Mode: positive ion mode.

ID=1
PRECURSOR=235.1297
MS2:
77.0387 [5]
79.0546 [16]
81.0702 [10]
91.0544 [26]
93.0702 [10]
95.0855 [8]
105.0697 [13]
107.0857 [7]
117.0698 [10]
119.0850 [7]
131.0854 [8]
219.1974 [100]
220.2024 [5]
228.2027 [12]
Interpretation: The ion is C12H20NaO3+. This ion alone may not settle the call. Much of the strong signal is not assigned to this ion. Elutes at 8.7 min.

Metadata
Sample origin: Lamellodysidea (sponge)
Study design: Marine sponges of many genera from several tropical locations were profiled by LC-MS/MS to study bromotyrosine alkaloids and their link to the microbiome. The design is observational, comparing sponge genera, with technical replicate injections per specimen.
Extract: dichloromethane-methanol (1:1)
Setting: Solomon Islands
Method: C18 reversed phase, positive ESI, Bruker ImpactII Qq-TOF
Material: frozen sponge tissue
Title: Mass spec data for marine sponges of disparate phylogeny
Tags: Marine sponge, Natural products
